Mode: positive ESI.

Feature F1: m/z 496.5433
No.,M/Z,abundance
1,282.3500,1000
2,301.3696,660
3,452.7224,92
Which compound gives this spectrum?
The ion is C33H70NO+. This scan alone may not settle the call. RT = 70.6 min

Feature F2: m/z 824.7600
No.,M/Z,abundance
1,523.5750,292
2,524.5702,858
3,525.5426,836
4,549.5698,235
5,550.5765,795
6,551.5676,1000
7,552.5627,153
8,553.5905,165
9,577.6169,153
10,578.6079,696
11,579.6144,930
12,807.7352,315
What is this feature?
Losses from the precursor: NH3 to 807.7352. Best ion formula, uncertain: C51H100NO6+. What was isolated is the M+2 isotope of that ion. RT = 70.6 min

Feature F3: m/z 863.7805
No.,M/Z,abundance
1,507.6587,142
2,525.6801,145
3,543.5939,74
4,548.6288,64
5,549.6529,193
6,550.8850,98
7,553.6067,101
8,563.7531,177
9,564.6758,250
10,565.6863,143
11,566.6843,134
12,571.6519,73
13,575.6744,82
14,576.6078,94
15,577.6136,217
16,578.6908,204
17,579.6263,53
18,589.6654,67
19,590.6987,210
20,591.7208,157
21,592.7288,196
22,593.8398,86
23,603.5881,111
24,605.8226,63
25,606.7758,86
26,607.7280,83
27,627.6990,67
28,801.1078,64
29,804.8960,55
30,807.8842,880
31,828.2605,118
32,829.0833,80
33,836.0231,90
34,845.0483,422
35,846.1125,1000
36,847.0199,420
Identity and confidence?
Best ion formula, uncertain: C53H103N2O6+. This ion alone may not settle the call. RT = 70.7 min

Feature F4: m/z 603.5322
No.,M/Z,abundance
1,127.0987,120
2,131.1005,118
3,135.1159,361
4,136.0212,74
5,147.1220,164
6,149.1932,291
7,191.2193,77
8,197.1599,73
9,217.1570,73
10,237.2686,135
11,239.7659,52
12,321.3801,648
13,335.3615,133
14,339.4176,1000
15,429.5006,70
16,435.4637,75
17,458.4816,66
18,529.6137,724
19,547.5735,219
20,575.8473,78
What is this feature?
Best ion formula, uncertain: C39H71O4+. RT = 70.8 min

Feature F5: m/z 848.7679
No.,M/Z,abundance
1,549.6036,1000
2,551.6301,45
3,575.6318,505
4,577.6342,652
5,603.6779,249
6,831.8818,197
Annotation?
The ion is C53H102NO6+. This scan alone may not settle the call. RT = 70.8 min

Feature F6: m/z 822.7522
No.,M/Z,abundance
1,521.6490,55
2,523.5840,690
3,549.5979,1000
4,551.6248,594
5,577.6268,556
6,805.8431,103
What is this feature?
Best ion formula, uncertain: C51H100NO6+. Estimated probability 0.71. RT = 70.8 min

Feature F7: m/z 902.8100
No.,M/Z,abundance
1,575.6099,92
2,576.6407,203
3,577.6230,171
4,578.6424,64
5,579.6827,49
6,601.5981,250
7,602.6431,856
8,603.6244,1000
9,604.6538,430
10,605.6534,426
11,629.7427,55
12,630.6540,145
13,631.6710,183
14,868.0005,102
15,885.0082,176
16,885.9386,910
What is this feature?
Best ion formula, uncertain: C57H108NO6+. This scan alone may not settle the call. RT = 70.8 min

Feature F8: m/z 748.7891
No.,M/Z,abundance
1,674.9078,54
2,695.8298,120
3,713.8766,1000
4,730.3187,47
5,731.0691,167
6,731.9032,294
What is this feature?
Best ion formula, uncertain: C50H102NO2+. This scan alone may not settle the call. Some main peaks are unassigned, so the spectrum may be mixed. RT = 70.9 min

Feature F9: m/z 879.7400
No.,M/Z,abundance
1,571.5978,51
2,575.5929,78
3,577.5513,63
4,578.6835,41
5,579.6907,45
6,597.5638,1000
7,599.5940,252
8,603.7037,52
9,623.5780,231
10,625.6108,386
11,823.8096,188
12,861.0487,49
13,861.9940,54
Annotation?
Likely formula C55H100O6 ([M+Na]+, ion C55H100NaO6+). This scan alone may not settle the call. Estimated probability 0.91. RT = 70.9 min

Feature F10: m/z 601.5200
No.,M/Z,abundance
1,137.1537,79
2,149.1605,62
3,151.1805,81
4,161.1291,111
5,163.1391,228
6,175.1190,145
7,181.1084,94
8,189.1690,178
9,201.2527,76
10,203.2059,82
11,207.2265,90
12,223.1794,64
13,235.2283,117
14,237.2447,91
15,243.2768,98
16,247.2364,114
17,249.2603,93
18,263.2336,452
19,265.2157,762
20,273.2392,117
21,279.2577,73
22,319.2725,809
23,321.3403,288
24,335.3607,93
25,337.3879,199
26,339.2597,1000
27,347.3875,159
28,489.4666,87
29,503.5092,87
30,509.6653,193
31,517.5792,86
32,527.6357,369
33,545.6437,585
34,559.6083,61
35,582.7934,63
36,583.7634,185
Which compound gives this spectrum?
Best ion formula, uncertain: C39H69O4+. This scan alone may not settle the call. RT = 70.9 min

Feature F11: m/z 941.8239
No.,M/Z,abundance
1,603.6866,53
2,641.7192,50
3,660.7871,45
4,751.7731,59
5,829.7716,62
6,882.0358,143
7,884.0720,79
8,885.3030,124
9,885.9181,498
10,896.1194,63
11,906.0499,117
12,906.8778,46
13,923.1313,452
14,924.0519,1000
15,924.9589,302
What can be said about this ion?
Best ion formula, uncertain: C59H109N2O6+. This ion alone may not settle the call. Some main peaks are unassigned, so the spectrum may be mixed. RT = 70.9 min

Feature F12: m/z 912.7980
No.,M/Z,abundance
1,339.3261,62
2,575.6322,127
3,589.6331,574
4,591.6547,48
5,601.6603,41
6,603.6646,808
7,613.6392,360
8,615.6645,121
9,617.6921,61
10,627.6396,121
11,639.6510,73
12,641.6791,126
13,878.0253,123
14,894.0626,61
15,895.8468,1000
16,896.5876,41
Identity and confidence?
Best ion formula, uncertain: C58H106NO6+. RT = 71.0 min

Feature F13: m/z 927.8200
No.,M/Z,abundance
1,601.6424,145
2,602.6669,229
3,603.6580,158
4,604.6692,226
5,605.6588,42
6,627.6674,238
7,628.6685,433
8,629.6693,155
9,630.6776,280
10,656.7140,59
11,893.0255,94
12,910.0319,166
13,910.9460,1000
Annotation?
Best ion formula, uncertain: C59H108NO6+. What was isolated is the M+1 isotope of that ion. RT = 71.0 min

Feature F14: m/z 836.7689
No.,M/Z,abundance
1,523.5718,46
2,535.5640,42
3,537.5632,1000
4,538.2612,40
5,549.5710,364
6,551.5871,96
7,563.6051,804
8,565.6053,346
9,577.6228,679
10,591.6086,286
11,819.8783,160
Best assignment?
The ion is C52H102NO6+. This scan alone may not settle the call. RT = 71.0 min

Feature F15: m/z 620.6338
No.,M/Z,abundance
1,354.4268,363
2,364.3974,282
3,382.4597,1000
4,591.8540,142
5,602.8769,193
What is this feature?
Best ion formula, uncertain: C41H82NO2+. RT = 71.0 min

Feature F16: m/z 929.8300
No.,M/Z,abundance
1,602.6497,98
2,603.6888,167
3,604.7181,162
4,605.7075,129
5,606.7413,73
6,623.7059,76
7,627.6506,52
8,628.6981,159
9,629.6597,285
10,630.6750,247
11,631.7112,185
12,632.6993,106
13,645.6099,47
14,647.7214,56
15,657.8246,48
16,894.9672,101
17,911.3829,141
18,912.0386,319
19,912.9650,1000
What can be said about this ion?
Best ion formula, uncertain: C59H110NO6+. What was isolated is the M+1 isotope of that ion. RT = 71.0 min

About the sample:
Source: Homo sapiens
MS platform: LTQ Orbitrap Velos
Run details: material: primary human airway epithelial cells; treatment: mock infection; method: lipidomics LC-MS/MS positive mode, HSS T3 column, LTQ Orbitrap Velos; time: 36 h
Project: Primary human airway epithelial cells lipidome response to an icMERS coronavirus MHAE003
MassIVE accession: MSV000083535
